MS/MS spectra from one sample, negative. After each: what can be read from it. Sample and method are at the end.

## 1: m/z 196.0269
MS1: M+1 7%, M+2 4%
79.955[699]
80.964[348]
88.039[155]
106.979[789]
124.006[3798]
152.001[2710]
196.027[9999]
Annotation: C5H10NO5S-; most likely C5H11NO5S as [M-H]-. No structure assigned. RT 235 s. Energy setting: 35.

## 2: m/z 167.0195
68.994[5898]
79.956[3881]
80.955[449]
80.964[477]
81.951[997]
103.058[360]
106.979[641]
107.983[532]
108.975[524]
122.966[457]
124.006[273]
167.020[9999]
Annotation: Likely inorganic or metal-containing ion. Estimated probability 0.80. The spectrum may be mixed. RT 247 s. Energy setting: 35.

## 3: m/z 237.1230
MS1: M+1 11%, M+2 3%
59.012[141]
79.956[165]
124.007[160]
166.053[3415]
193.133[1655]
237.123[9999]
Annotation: Tentative composition C12H17N2O3-. A better scan would help confirm this. RT 197 s. Energy setting: 35.

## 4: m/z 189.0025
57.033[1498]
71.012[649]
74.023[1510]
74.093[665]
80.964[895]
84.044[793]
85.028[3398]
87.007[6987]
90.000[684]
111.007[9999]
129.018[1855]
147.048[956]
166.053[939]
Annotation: C6H5O7-; most likely C6H6O7 as [M-H]-. No structure assigned. Some main peaks are unassigned, so the spectrum may be mixed. RT 235 s. Energy setting: 35.

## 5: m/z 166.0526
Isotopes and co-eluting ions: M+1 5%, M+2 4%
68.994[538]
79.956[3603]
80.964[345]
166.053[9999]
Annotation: Likely inorganic or metal-containing ion. A better scan would help confirm this. Estimated probability 0.78. RT 206 s. Energy setting: 35.

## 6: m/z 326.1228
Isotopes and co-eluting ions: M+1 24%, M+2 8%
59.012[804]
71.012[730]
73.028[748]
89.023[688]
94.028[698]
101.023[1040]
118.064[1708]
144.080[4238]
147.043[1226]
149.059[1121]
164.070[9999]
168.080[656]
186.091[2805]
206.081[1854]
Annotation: [M-H]- of C15H21NO7; best candidate, uncertain: O=CC(NC(Cc1ccccc1)C(=O)O)C(O)C(O)C(O)CO. Estimated probability 0.52. RT 225 s. Energy setting: 35.
Chance of each structure for C15H21NO7 [M-H]-: O=CC(NC(Cc1ccccc1)C(=O)O)C(O)C(O)C(O)CO, p=0.52; O=C(O)C(Cc1ccccc1)NC1C(O)OC(CO)C(O)C1O (in silico), p=0.05; other, p=0.43
Fragment ions: 206.081 C11H12NO3-

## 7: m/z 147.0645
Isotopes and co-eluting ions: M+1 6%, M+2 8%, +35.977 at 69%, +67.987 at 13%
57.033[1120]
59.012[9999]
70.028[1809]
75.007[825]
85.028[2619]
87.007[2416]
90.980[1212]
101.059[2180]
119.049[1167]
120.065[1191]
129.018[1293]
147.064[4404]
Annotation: Ion formula C6H11O4-; adduct and structure open. A better scan would help confirm this. Some main peaks are unassigned, so the spectrum may be mixed. RT 238 s. Energy setting: 40.

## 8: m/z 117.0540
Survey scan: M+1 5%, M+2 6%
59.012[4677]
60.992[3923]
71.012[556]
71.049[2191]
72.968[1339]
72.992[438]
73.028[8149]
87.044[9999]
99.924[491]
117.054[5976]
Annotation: Neutral losses: CH2O to 87.044, CH2O2 to 71.049, C4H8 to 60.992. No confident formula. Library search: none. RT 212 s. Energy setting: 35.

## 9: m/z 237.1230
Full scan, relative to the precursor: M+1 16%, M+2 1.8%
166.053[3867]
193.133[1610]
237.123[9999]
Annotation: Tentative composition C12H17N2O3-. A better scan would help confirm this. RT 229 s. Energy setting: 35.

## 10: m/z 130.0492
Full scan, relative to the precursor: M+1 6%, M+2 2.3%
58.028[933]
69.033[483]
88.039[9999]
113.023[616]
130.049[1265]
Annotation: Ion formula C5H8NO3-; adduct and structure open. A better scan would help confirm this. Some main peaks are unassigned, so the spectrum may be mixed. RT 222 s. Energy setting: 35.

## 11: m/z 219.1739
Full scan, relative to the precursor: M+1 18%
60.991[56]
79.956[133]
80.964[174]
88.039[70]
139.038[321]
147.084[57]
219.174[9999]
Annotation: Tentative composition C15H23O-. A better scan would help confirm this. RT 241 s. Energy setting: 35.

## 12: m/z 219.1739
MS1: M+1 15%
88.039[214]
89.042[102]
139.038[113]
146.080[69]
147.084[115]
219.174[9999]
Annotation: Tentative composition C15H23O-. The call may need more than this one scan. RT 216 s. Energy setting: 35.

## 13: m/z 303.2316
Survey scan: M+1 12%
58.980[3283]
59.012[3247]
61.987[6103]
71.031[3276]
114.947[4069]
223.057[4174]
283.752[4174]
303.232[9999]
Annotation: Ion formula C20H31O2-; adduct and structure open. A better scan would help confirm this. Some main peaks are unassigned, so the spectrum may be mixed. RT 184 s. Energy setting: 35.

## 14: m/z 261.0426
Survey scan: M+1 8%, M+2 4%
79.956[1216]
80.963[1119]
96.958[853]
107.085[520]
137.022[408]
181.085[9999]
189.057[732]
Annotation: Tentative composition C10H13O6S-. RT 194 s. Energy setting: 35.

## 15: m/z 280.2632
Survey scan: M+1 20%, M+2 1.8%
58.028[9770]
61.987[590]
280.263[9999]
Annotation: Tentative composition C18H34NO-. RT 228 s. Energy setting: 35.

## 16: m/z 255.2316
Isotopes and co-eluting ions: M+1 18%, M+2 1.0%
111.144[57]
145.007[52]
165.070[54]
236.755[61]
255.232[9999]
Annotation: Tentative composition C16H31O2-. RT 225 s. Energy setting: 35.

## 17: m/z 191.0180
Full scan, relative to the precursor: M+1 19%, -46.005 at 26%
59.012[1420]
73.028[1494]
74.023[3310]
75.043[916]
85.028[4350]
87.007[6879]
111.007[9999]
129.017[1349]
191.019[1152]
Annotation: Ion formula C6H7O7-; adduct and structure open. Some main peaks are unassigned, so the spectrum may be mixed. RT 209 s. Energy setting: 35.

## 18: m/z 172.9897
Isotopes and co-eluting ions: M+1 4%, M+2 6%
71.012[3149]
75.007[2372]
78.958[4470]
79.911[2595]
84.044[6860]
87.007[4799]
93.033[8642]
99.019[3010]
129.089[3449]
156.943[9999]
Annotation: Ion formula C6H5O4S-; adduct and structure open. A better scan would help confirm this. Some main peaks are unassigned, so the spectrum may be mixed. RT 203 s. Energy setting: 35.

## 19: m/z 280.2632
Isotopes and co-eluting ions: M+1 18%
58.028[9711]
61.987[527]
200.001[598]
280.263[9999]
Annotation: Ion formula C18H34NO-; adduct and structure open. RT 203 s. Energy setting: 35.

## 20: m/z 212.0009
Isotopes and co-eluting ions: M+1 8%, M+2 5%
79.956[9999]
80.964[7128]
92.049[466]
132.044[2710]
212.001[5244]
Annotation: Ion formula C8H6NO4S-; adduct and structure open. A better scan would help confirm this. Some main peaks are unassigned, so the spectrum may be mixed. RT 232 s. Energy setting: 35.

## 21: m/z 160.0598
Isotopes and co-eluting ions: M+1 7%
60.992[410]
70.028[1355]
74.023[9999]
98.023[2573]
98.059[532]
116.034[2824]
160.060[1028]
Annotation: Ion formula C6H10NO4-; adduct and structure open. Some main peaks are unassigned, so the spectrum may be mixed. RT 238 s. Energy setting: 35.

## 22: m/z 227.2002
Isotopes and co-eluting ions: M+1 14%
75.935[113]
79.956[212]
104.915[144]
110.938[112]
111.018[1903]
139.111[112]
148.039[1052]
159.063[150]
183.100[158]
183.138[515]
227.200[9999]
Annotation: Tentative composition C14H27O2-. A better scan would help confirm this. RT 213 s. Energy setting: 35.

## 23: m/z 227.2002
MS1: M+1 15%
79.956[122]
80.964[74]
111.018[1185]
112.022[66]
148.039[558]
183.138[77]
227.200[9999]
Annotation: Tentative composition C14H27O2-. A better scan would help confirm this. RT 187 s. Energy setting: 35.

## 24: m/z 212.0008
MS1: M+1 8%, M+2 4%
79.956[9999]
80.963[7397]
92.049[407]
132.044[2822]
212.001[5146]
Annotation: Ion formula C8H6NO4S-; adduct and structure open. A better scan would help confirm this. Some main peaks are unassigned, so the spectrum may be mixed. RT 206 s. Energy setting: 35.

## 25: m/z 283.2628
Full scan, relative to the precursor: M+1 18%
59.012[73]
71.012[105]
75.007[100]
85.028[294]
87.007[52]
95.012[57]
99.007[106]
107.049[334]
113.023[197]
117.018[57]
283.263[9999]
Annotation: Tentative composition C18H35O2-. RT 190 s. Energy setting: 35.

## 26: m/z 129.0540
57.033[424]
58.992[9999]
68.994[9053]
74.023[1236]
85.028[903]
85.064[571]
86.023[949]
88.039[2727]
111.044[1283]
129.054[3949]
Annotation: C6H9O3-; most likely C6H10O3 as [M-H]-. No structure assigned. Some main peaks are unassigned, so the spectrum may be mixed. The spectrum may be mixed. RT 197 s. Energy setting: 35.

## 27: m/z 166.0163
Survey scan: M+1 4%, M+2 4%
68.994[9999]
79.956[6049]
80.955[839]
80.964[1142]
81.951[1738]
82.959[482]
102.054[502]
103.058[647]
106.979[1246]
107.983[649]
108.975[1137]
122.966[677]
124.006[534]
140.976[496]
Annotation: Likely inorganic or metal-containing ion. Estimated probability 0.80. RT 222 s. Energy setting: 35.

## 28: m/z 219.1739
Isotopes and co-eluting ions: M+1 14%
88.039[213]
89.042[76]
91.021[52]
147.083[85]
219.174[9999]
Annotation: Tentative composition C15H23O-. The call may need more than this one scan. RT 190 s. Energy setting: 35.

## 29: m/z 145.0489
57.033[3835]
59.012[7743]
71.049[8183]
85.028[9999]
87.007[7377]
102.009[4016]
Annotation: Ion formula C6H9O4-; adduct and structure open. A better scan would help confirm this. Some main peaks are unassigned, so the spectrum may be mixed. The spectrum may be mixed. RT 187 s. Energy setting: 40.

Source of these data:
Organism or sample type: Mus musculus
MS platform: Thermo Q Exactive Orbitrap
Study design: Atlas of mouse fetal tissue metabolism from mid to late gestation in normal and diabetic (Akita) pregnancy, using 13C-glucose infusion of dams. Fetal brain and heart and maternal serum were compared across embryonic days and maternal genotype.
Health: diabetic pregnancy (hyperglycemic)
Genotype: Akita diabetic dam
Treatment: 13C-glucose infusion of dam for 3 hours
Time: embryonic day 15
Material: maternal serum
Study: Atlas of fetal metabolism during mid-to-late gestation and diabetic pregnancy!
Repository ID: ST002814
